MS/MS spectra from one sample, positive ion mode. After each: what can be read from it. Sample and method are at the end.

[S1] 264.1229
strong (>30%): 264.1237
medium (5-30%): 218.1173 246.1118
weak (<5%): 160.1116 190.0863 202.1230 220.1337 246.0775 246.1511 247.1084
Mass differences fit CO2 to 220.1337, CH2O2 to 218.1173. Assigned ions: 218.1173 C13H16NO2+, 190.0863 C11H12NO2+. Ion formula C14H18NO4+; adduct and structure open. RT 119 s.

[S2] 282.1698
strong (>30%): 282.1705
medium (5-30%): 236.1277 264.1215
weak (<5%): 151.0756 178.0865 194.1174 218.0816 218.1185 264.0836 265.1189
Mass differences fit C2H6O to 236.1277. Likely formula C15H23NO4 ([M+H]+, ion C15H24NO4+). Confidence 0.85. RT 87 s.

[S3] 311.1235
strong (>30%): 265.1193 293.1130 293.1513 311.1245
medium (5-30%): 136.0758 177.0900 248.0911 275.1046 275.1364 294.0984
Mass differences fit NH3 to 294.0984, H2O to 293.1130, 2 H2O to 275.1046, CH2O2 to 265.1193. Likely formula C14H18N2O6 ([M+H]+, ion C14H19N2O6+). Confidence 0.83. RT 123 s.

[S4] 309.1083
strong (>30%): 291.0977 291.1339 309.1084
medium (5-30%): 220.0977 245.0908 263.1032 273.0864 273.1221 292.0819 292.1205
Mass differences fit NH3 to 292.0819, H2O to 291.0977, CH2O2 to 263.1032. Likely formula C14H16N2O6 ([M+H]+, ion C14H17N2O6+). Confidence 0.85. RT 98 s.
Possible structures for C14H16N2O6 [M+H]+ (probability): 0.10 Indicaxanthin, O=C([O-])C1=CC(=CC=[N+]2CCCC2C(=O)O)CC(C(=O)O)N1; 0.90 other

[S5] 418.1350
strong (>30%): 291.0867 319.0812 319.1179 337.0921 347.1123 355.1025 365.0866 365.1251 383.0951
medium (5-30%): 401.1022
Main product ions: 355.1025 C16H19O9+, 337.0921 C16H17O8+. Ion formula probably C17H24NO11+. RT 120 s.

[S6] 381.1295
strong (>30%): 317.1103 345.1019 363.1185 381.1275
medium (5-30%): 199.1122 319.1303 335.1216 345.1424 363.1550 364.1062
Unassigned. RT 108 s.

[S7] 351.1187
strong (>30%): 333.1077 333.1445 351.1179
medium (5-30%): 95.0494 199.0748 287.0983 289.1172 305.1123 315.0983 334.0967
Mass differences fit 2 H2O to 315.0983. Ion formula probably C16H19N2O7+. A better scan would help confirm this. RT 75 s.

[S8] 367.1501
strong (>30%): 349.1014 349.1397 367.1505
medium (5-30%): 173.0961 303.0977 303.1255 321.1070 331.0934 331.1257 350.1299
Fragments: 349.1397 C17H21N2O6+, 303.0977 C15H15N2O5+. Ion formula probably C17H23N2O7+. Confidence 0.60. RT 122 s.

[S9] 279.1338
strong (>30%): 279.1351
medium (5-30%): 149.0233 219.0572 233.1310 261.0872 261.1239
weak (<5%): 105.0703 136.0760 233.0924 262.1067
Mass differences fit H2O to 261.1239, C2H6O to 233.0924. Fragments: 261.1239 C14H17N2O3+, 233.0924 C12H13N2O3+, 149.0233 C8H5O3+. Ion formula probably C14H19N2O4+. Confidence 0.60. RT 111 s.

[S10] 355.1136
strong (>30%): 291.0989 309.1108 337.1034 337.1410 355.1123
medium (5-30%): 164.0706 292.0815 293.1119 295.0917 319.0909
Mass differences fit H2O to 337.1034, CH2O2 + H2O to 291.0989. RT 56 s.

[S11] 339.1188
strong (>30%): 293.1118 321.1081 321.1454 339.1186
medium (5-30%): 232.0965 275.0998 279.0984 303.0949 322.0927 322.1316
Mass differences fit NH3 to 322.0927, C2H4O2 to 279.0984. Ion formula probably C15H19N2O7+. RT 107 s.

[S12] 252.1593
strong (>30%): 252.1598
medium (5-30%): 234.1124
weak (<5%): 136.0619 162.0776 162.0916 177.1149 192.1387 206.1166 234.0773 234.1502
Ion formula probably C14H22NO3+. RT 60 s.

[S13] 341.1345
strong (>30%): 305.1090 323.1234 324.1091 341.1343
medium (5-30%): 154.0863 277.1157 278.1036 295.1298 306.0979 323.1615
Mass differences fit NH3 to 324.1091, H2O + NH3 to 306.0979, CH2O2 to 295.1298. Ion formula C15H21N2O7+; adduct and structure open. Confidence 0.95. RT 121 s.

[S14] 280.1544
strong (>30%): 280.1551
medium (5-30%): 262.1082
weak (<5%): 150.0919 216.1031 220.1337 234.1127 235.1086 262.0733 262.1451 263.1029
Mass differences fit H2O to 262.1451, C2H6O to 234.1127, C2H4O2 to 220.1337. Ion formula C15H22NO4+; adduct and structure open. Confidence 0.92. RT 66 s.

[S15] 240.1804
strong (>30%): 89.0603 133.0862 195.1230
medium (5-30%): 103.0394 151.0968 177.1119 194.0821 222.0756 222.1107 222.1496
Mass differences fit C2H7N to 195.1230. Likely formula C10H22O5 ([M+NH4]+, ion C10H26NO5+). Class: Organooxygen compounds. A better scan would help confirm this. Confidence 0.88. RT 102 s.
Possible structures for C10H22O5 [M+NH4]+ (probability): 0.39 3,6,9,12-Tetraoxatetradecan-1-ol, CCOCCOCCOCCOCCO; 0.61 other

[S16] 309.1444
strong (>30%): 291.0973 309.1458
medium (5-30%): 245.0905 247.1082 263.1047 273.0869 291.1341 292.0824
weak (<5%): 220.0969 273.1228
Mass differences fit H2O to 291.1341, C2H6O to 263.1047. Ion formula C15H21N2O5+; adduct and structure open. A better scan would help confirm this. RT 79 s.

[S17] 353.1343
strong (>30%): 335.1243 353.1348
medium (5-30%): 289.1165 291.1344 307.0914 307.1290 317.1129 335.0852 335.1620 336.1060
Mass differences fit H2O to 335.1243, CH2O2 to 307.1290. Assigned ions: 335.1243 C16H19N2O6+, 307.1290 C15H19N2O5+, 291.1344 C15H19N2O4+. Ion formula probably C16H21N2O7+. Confidence 0.75. RT 70 s.

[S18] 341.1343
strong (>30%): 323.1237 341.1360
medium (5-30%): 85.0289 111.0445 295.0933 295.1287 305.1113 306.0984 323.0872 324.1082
Mass differences fit NH3 to 324.1082, H2O + NH3 to 306.0984, C2H6O to 295.0933. Assigned ions: 324.1082 C15H18NO7+, 306.0984 C15H16NO6+, 111.0445 C6H7O2+, 85.0289 C4H5O2+. Ion formula C15H21N2O7+; adduct and structure open. Class: Carboxylic acids and derivatives. Confidence 0.99. RT 53 s.

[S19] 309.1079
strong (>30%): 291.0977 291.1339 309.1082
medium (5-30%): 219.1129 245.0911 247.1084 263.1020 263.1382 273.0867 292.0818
Mass differences fit NH3 to 292.0818, H2O to 291.0977, 2 H2O to 273.0867. Ion formula C14H17N2O6+; adduct and structure open. RT 78 s.

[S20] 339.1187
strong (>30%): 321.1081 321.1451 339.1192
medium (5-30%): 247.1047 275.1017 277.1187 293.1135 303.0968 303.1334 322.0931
Mass differences fit NH3 to 322.0931, CH2O2 to 293.1135. Main product ions: 322.0931 C15H16NO7+, 293.1135 C14H17N2O5+, 277.1187 C14H17N2O4+. Likely formula C15H18N2O7 ([M+H]+, ion C15H19N2O7+). RT 81 s.

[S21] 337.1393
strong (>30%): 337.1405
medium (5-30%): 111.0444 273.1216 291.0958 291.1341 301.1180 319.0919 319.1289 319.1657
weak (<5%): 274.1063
Mass differences fit H2O to 319.1289, CH2O2 to 291.1341. Ion formula probably C16H21N2O6+. A better scan would help confirm this. Confidence 0.72. RT 67 s.

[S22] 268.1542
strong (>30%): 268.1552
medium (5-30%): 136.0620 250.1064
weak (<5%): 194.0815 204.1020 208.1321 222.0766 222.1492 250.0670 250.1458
Mass differences fit H2O to 250.1458, CH2O2 to 222.1492. Main product ions: 222.1492 C13H20NO2+, 204.1020 C12H14NO2+, 194.0815 C10H12NO3+. Ion formula C14H22NO4+; adduct and structure open. RT 54 s.

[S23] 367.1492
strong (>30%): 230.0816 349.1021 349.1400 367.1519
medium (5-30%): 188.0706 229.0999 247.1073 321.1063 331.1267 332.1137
Mass differences fit H2O to 349.1400, H2O + NH3 to 332.1137. Fragment formulas: 349.1400 C17H21N2O6+, 332.1137 C17H18NO6+, 230.0816 C13H12NO3+, 188.0706 C11H10NO2+. Likely formula C17H22N2O7 ([M+H]+, ion C17H23N2O7+). Confidence 0.93. RT 78 s.

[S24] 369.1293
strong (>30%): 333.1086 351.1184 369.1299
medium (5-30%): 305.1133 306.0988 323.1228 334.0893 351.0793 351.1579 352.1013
Mass differences fit 2 H2O to 333.1086, CH2O2 + H2O to 305.1133. Ion formula probably C16H21N2O8+. Another ion of the same compound would help confirm this. RT 60 s.

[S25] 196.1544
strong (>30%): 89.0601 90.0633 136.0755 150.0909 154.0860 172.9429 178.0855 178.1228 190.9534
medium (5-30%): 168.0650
Ion formula probably C8H22NO4+. This spectrum alone may not be enough to confirm it. RT 56 s.

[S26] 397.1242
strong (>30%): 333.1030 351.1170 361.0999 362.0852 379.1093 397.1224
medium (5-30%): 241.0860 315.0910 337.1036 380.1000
Mass differences fit NH3 to 380.1000, C2H4O2 to 337.1036. Ion formula probably C17H21N2O9+. RT 67 s.

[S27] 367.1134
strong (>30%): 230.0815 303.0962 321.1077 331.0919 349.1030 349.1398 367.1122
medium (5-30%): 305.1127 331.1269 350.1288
Ion formula C16H19N2O8+; adduct and structure open. RT 64 s.

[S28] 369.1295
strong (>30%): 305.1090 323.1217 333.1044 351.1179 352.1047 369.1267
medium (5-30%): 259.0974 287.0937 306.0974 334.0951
Mass differences fit NH3 to 352.1047. RT 107 s.

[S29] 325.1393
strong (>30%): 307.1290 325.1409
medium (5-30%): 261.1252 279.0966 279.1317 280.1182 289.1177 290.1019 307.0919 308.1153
Mass differences fit H2O to 307.1290, CH3NO to 280.1182, CH2O2 + H2O to 261.1252. Likely formula C15H20N2O6 ([M+H]+, ion C15H21N2O6+). Confidence 0.73. RT 80 s.

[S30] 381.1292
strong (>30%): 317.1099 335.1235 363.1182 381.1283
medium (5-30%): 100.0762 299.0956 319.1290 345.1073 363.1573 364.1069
Ion formula probably C17H21N2O8+. A better scan would help confirm this. RT 73 s.

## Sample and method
Source given for the study: environmental samples
Mass spectrometer: Q Exactive
Preparation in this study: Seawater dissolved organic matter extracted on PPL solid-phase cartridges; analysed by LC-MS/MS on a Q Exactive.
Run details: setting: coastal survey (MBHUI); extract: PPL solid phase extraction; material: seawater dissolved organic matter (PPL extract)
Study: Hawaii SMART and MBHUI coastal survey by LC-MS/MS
